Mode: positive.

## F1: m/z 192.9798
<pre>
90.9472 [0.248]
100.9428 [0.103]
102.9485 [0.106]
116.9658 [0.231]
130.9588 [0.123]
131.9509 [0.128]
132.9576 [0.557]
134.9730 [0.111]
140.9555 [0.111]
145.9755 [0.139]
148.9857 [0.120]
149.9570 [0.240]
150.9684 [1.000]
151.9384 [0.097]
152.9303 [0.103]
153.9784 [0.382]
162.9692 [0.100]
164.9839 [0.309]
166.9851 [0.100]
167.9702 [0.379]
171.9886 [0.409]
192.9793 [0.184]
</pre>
Likely inorganic or metal-containing ion. This scan alone may not settle the call. Estimated probability 0.77. RT = 15.0 min

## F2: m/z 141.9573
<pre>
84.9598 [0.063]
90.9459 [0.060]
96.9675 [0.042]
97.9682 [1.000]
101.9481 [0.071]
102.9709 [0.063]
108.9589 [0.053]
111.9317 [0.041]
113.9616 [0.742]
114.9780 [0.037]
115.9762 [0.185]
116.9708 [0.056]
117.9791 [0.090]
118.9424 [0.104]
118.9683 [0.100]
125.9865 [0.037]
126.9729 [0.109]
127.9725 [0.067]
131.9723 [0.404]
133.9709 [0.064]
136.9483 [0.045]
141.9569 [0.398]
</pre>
Likely inorganic or metal-containing ion. Estimated probability 0.80. RT = 14.8 min

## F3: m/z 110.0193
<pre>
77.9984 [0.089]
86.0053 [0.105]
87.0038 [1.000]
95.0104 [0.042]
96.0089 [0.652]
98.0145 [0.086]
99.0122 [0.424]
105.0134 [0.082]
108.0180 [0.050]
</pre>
Probably not a sample metabolite as such: magnesium adduct ion, MgC2H7O2Na+. Estimated probability 0.81. RT = 14.9 min

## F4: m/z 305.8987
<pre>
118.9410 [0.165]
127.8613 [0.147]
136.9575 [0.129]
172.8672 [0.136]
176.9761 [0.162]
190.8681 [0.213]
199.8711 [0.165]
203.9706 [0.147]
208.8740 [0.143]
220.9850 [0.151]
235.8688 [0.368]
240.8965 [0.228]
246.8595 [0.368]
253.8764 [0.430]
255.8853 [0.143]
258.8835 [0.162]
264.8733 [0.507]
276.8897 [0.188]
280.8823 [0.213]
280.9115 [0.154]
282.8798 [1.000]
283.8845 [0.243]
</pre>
Likely inorganic or metal-containing ion. This scan alone may not settle the call. Estimated probability 0.77. RT = 15.0 min

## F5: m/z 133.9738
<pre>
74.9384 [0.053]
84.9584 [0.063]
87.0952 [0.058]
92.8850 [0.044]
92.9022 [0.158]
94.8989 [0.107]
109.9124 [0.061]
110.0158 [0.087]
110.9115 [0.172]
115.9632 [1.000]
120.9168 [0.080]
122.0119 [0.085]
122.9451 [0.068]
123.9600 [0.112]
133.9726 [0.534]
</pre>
Likely inorganic or metal-containing ion. Estimated probability 0.80. RT = 14.8 min

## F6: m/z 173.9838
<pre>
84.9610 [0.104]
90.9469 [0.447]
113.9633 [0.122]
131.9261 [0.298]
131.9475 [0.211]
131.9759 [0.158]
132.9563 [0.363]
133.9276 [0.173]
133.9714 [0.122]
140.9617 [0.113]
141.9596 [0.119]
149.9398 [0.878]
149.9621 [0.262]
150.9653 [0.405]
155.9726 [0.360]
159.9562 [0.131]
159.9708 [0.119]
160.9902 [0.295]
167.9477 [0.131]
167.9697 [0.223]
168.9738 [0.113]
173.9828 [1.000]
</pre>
Likely inorganic or metal-containing ion. Estimated probability 0.80. RT = 14.9 min

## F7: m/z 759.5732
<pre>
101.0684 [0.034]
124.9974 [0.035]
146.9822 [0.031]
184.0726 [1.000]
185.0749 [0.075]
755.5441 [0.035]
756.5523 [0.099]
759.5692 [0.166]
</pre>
A weak lead: PC 34:2, C42H80NO8P, [M+H]+. What was isolated is the M+1 isotope of that ion. Estimated probability 0.50. RT = 14.6 min

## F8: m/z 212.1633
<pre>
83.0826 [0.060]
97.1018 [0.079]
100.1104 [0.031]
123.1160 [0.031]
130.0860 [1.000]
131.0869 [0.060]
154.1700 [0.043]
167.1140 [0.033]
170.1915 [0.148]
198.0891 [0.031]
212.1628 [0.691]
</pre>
Likely formula C12H21NO2 ([M+H]+, ion C12H22NO2+). This scan alone may not settle the call. Estimated probability 0.80. RT = 14.7 min.
Assigned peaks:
  130.0860 C6H12NO2+
  212.1628 C12H22NO2+ precursor
Candidates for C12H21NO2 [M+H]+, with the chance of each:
  1-(cyclohexylamino)cyclopentane-1-carboxylic acid, O=C(O)C1(NC2CCCCC2)CCCC1 13%
  cyclohexyl piperidine-2-carboxylate, O=C(OC1CCCCC1)C1CCCCN1 4%
  cyclohexyl piperidine-1-carboxylate, O=C(OC1CCCCC1)N1CCCCC1 3%
  something else 80%

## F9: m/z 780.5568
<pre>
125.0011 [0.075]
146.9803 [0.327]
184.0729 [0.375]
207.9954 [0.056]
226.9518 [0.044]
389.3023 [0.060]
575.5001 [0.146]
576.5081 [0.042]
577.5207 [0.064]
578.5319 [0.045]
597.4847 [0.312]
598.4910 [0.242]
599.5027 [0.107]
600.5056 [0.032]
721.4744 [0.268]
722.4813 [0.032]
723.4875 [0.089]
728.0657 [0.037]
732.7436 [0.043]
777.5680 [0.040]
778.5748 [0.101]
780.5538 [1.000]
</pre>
A weak lead: PC 36:5, C44H78NO8P, [M+H]+. Estimated probability 0.55. RT = 14.6 min.
Assigned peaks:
  184.0729 C5H15NO4P+
  389.3023 C25H41O3+
  575.5001 C37H67O4+
  577.5207 C40H67NO+•
  598.4910 C35H69NO4P+
  721.4744 C41H70O8P+
  723.4875 C41H72O8P+
  780.5538 C44H79NO8P+ precursor

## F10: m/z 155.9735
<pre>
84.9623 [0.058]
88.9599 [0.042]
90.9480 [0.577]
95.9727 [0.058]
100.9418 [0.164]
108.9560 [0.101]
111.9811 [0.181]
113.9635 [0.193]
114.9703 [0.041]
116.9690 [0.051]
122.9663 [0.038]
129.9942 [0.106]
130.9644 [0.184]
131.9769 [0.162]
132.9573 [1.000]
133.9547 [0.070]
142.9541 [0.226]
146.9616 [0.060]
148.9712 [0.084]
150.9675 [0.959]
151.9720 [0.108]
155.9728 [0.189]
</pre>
Likely inorganic or metal-containing ion. Estimated probability 0.80. RT = 15.0 min

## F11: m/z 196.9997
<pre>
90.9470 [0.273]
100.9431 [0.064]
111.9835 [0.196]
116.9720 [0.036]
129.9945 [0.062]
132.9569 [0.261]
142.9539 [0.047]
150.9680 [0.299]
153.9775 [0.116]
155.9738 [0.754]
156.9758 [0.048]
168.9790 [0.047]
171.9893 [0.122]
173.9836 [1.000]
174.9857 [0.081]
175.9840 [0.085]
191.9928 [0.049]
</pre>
Likely inorganic or metal-containing ion. Estimated probability 0.80. RT = 15.0 min

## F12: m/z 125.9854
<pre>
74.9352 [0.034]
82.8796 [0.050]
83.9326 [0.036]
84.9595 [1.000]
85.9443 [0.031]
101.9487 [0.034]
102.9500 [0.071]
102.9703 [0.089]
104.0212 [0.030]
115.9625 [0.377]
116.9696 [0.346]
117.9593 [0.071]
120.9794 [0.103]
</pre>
Likely inorganic or metal-containing ion. Estimated probability 0.80. RT = 14.8 min

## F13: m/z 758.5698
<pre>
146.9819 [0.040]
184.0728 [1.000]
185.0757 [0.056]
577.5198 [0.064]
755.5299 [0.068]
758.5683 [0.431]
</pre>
Likely formula C42H80NO8P ([M+H]+, ion C42H81NO8P+). Likely class: Glycerophospholipids. This scan alone may not settle the call. Estimated probability 0.88. RT = 14.7 min.
Assigned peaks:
  184.0728 C5H15NO4P+
  758.5683 C42H81NO8P+ precursor

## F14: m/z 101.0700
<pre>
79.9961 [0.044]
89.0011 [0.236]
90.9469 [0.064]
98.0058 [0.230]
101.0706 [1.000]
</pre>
Tentative composition C4H9N2O+. This scan alone may not settle the call. RT = 14.7 min

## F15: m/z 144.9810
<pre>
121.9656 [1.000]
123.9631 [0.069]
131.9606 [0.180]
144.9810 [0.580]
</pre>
Likely inorganic or metal-containing ion. Estimated probability 0.80. RT = 14.6 min

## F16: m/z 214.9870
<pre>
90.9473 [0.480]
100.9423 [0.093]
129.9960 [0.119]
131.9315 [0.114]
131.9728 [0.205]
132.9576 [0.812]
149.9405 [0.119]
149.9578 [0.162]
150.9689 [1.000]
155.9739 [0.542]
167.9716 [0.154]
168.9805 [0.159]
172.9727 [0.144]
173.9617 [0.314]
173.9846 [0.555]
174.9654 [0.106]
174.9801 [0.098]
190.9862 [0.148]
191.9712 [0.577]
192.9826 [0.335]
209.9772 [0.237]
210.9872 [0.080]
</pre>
Likely inorganic or metal-containing ion. Estimated probability 0.80. RT = 15.0 min

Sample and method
Organism: Mus musculus
Acquired on: Bruker impact HD (Q-TOF)
Time: embryonic day 15.5
Title: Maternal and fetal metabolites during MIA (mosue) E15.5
